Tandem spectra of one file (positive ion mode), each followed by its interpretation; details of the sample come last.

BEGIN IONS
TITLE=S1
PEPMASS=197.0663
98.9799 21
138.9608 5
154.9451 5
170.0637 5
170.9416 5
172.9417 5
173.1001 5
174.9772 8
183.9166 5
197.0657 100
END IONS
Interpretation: Ion formula C7H9N4O3+; adduct and structure open. A better scan would help confirm this. Elutes at 0.9 min.

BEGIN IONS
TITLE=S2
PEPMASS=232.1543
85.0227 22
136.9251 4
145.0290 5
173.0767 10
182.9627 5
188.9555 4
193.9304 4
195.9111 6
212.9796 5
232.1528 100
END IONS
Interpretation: Ion formula C11H22NO4+; adduct and structure open. A better scan would help confirm this. Elutes at 0.9 min.

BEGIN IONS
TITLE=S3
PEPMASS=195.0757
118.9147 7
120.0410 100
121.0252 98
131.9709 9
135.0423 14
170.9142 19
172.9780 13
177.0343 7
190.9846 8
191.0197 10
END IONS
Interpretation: Ion formula C9H11N2O3+; adduct and structure open. A better scan would help confirm this. Some main peaks are unassigned, so the spectrum may be mixed. Elutes at 0.9 min.

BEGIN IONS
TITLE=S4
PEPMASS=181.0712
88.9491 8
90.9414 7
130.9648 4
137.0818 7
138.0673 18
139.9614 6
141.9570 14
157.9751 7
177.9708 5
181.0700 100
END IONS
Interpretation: Best ion formula, uncertain: C7H9N4O2+. Elutes at 1.0 min.

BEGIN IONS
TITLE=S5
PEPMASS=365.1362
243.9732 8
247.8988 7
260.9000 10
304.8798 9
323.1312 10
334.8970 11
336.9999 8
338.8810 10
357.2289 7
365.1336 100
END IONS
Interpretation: Best ion formula, uncertain: C20H22NaO5+. This ion alone may not settle the call. Elutes at 1.0 min.

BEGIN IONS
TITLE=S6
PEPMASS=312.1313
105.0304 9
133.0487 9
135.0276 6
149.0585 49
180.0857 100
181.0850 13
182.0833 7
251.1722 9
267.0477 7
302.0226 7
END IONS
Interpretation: Tentatively N2,N2-Dimethylguanosine, CN(C)c1nc2c(ncn2C2OC(CO)C(O)C2O)c(=O)[nH]1 (C12H17N5O5, [M+H]+). Likely class: Purine nucleosides. Confidence 0.65. Elutes at 1.1 min.
Possible structures for C12H17N5O5 [M+H]+ (probability): 0.65 N2,N2-Dimethylguanosine, CN(C)c1nc2c(ncn2C2OC(CO)C(O)C2O)c(=O)[nH]1 | 0.35 something else

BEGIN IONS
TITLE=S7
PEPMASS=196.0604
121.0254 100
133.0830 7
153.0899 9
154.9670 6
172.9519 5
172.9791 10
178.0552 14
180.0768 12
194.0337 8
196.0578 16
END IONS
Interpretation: Best ion formula, uncertain: C9H10NO4+. Some main peaks are unassigned, so the spectrum may be mixed. Elutes at 1.2 min.

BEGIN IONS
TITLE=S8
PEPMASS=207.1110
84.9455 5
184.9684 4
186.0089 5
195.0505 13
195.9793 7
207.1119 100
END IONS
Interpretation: Best ion formula, uncertain: C9H16N2NaO2+. This ion alone may not settle the call. Elutes at 1.2 min.

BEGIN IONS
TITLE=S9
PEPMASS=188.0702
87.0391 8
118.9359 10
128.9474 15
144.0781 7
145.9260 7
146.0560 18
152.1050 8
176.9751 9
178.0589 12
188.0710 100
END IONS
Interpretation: Ion formula C11H10NO2+; adduct and structure open. A better scan would help confirm this. Elutes at 1.3 min.

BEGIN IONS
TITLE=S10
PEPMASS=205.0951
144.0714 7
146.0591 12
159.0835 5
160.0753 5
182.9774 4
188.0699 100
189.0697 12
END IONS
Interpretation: [M+H]+ of C11H12N2O2, probably Tryptophan, NC(Cc1c[nH]c2ccccc12)C(=O)O. A better scan would help confirm this. Confidence 0.84. Elutes at 1.3 min.
Possible structures for C11H12N2O2 [M+H]+ (probability): 0.84 Tryptophan, NC(Cc1c[nH]c2ccccc12)C(=O)O | 0.16 something else

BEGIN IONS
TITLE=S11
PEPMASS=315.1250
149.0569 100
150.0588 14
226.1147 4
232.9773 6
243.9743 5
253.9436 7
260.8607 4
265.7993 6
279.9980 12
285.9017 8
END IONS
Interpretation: Best ion formula, uncertain: C18H19O5+. A better scan would help confirm this. Some main peaks are unassigned, so the spectrum may be mixed. Elutes at 1.8 min.

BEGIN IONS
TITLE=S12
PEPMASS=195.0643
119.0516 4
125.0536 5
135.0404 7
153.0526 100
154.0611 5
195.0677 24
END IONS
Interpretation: [M+H]+ of C10H10O4; a weak lead is Vanillin acetate, COc1cc(C=O)ccc1OC(C)=O or something close to it. A better scan would help confirm this. Confidence 0.65. Elutes at 1.9 min.
Possible structures for C10H10O4 [M+H]+ (probability): 0.28 Vanillin acetate, COc1cc(C=O)ccc1OC(C)=O | 0.72 something else

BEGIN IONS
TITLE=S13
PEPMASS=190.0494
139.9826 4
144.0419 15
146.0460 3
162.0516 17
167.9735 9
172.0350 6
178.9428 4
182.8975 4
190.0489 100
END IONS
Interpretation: Ion formula C10H8NO3+; adduct and structure open. A better scan would help confirm this. Elutes at 2.0 min.

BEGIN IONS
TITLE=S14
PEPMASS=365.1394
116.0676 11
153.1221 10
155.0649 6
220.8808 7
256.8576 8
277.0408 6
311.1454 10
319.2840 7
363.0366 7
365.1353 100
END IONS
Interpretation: Best ion formula, uncertain: C20H22NaO5+. This ion alone may not settle the call. Elutes at 2.1 min.

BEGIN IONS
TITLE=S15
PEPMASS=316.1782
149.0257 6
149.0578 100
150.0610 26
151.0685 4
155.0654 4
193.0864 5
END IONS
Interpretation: Tentatively 2-[2-[2-(2-hydroxyethoxy)ethoxy]ethoxy]ethyl benzoate, O=C(OCCOCCOCCOCCO)c1ccccc1 (C15H22O6, [M+NH4]+). A better scan would help confirm this. Confidence 0.53. Elutes at 2.1 min.
Possible structures for C15H22O6 [M+NH4]+ (probability): 0.53 2-[2-[2-(2-hydroxyethoxy)ethoxy]ethoxy]ethyl benzoate, O=C(OCCOCCOCCOCCO)c1ccccc1 | 0.47 something else

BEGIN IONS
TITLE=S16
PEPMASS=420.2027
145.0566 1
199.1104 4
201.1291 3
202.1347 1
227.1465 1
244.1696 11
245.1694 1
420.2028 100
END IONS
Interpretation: [M+H]+ of C22H29NO7; a weak lead is O=C(O)C1OC(Oc2ccc3c(c2)C24CCCCC2C(C3)NCC4)C(O)C(O)C1O or something close to it. Likely class: Morphinans. Confidence 0.68. Elutes at 2.1 min.
Possible structures for C22H29NO7 [M+H]+ (probability): 0.68 O=C(O)C1OC(Oc2ccc3c(c2)C24CCCCC2C(C3)NCC4)C(O)C(O)C1O | 0.04 O=C(O)C1OC(Oc2ccc3c(c2)C24CCNC(CC2)CC4CC3)C(O)C(O)C1O | 0.28 something else

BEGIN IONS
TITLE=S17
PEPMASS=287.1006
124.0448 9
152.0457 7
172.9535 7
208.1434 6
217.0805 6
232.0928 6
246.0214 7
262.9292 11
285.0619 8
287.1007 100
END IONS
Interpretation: Ion formula C13H16N2NaO4+; adduct and structure open. A better scan would help confirm this. Elutes at 2.1 min.

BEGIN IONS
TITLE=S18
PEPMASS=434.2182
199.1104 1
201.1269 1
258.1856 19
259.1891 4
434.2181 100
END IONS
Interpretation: [M+H]+ of C23H31NO7; a weak lead is dextrorphan O-glucuronide, CN1CCC23CCCCC2C1Cc1ccc(OC2OC(C(=O)O)C(O)C(O)C2O)cc13 or something close to it. Likely class: Morphinans. Confidence 0.68. Elutes at 2.2 min.
Possible structures for C23H31NO7 [M+H]+ (probability): 0.68 dextrorphan O-glucuronide, CN1CCC23CCCCC2C1Cc1ccc(OC2OC(C(=O)O)C(O)C(O)C2O)cc13 | 0.03 C[N+]1(C2OC(C(=O)[O-])C(O)C(O)C2O)CCC23CCCCC2C1Cc1ccc(O)cc13 (in silico) | 0.29 something else

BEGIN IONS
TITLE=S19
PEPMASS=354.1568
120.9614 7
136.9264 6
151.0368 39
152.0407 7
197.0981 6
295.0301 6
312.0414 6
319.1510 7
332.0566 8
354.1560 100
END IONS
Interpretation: Best ion formula, uncertain: C17H24NO7+. A better scan would help confirm this. Elutes at 2.2 min.

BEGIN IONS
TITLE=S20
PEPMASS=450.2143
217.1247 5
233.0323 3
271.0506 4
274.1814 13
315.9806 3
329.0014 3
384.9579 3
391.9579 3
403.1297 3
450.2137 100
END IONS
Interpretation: Best ion formula, uncertain: C23H32NO8+. A better scan would help confirm this. Elutes at 2.2 min.

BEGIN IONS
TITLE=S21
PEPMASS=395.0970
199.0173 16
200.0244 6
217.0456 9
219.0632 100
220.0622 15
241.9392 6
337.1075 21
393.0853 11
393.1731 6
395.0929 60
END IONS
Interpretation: Ion C16H20NaO10+, likely [M+Na]+ of C16H20O10; structure open. Confidence 0.73. Elutes at 2.3 min.

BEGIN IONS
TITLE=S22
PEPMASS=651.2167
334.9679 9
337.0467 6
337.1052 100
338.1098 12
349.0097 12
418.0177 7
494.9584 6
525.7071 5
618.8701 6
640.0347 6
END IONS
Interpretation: Tentatively Diethylene glycol dibenzoate, O=C(OCCOCCOC(=O)c1ccccc1)c1ccccc1 (C18H18O5, [2M+Na]+). This ion alone may not settle the call. Confidence 0.58. Elutes at 2.4 min.

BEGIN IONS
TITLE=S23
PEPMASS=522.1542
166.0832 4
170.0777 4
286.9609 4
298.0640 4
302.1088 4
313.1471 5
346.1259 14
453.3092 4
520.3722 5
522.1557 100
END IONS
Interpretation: Best ion formula, uncertain: C23H28N3O9S+. A better scan would help confirm this. Elutes at 2.5 min.

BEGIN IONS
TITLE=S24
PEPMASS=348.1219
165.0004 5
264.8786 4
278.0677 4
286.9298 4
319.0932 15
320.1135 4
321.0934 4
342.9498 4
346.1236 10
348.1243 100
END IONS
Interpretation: Best ion formula, uncertain: C21H18NO4+. A better scan would help confirm this. Elutes at 2.5 min.

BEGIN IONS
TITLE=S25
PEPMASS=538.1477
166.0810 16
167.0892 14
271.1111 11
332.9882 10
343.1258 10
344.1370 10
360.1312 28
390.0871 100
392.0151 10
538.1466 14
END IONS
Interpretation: Likely COc1ccc2nc(S(=O)Cc3ncc(COC4OC(C(=O)O)C(O)C(O)C4O)c(OC)c3C)[nH]c2c1 or a close isomer (C23H27N3O10S, [M+H]+). Likely class: Benzimidazoles. Confidence 0.74. Elutes at 2.5 min.
Possible structures for C23H27N3O10S [M+H]+ (probability): 0.45 COc1ccc2nc(S(=O)Cc3ncc(COC4OC(C(=O)O)C(O)C(O)C4O)c(OC)c3C)[nH]c2c1 | 0.55 something else

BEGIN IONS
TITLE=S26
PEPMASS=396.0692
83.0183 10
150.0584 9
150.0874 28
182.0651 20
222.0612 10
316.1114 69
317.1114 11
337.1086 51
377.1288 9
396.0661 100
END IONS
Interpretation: Ion C16H18N3O5S2+, likely [M+H]+ of C16H17N3O5S2; structure open. A better scan would help confirm this. Confidence 0.76. Elutes at 2.5 min.
Possible structures for C16H17N3O5S2 [M+H]+ (probability): 0.13 COc1c(C)cnc(CSc2nc3ccc(OS(=O)(=O)O)cc3[nH]2)c1C (in silico) | 0.87 something else

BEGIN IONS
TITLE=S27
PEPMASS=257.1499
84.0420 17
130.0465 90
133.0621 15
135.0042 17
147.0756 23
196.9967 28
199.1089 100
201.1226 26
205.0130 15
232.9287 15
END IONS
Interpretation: Best ion formula, uncertain: C12H21N2O4+. A better scan would help confirm this. Elutes at 2.5 min.

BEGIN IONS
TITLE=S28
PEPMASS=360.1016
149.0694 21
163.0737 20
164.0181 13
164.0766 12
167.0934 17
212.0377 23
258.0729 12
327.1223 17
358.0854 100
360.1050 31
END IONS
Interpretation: Ion formula C17H18N3O4S+; adduct and structure open. A better scan would help confirm this. Elutes at 2.6 min.

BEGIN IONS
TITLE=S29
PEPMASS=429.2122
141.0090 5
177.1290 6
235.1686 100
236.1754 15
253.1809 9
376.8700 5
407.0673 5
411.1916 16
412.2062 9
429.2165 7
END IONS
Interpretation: Best ion formula, uncertain: C21H33O9+. Confidence 0.53. Elutes at 2.6 min.

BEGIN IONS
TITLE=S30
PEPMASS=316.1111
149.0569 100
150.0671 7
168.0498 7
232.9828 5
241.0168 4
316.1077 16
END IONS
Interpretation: Ion C16H18N3O2S+, likely [M+H]+ of C16H17N3O2S; structure open. Likely class: Benzimidazoles. A better scan would help confirm this. Confidence 0.93. Elutes at 2.6 min.
Possible structures for C16H17N3O2S [M+H]+ (probability): 0.30 Omeprazole 4-desmethylthioether, COc1ccc2nc(SCc3[nH]cc(C)c(=O)c3C)[nH]c2c1 | 0.70 something else

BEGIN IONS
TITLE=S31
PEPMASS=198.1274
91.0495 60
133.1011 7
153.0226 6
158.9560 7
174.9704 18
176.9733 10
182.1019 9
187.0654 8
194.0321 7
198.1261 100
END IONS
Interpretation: Best ion formula, uncertain: C14H16N+. A better scan would help confirm this. Elutes at 2.6 min.

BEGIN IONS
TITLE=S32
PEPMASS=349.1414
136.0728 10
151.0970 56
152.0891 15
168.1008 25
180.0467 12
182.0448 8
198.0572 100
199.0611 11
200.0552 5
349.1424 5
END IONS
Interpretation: Best ion formula, uncertain: C20H22NaO4+. This ion alone may not settle the call. Some main peaks are unassigned, so the spectrum may be mixed. Elutes at 2.7 min.

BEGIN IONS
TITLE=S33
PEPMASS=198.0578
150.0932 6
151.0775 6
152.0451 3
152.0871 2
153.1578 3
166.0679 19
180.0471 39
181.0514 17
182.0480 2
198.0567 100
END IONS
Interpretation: Best ion formula, uncertain: C9H12NO2S+. Elutes at 2.7 min.

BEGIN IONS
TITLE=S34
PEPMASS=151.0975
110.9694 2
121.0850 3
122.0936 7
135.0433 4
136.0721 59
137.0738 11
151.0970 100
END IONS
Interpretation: Best ion formula, uncertain: C7H11N4+. Confidence 0.63. Elutes at 2.7 min.

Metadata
Sample origin: Homo sapiens
MS platform: maXis
Run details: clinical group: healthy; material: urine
Project: DrugMetabolism
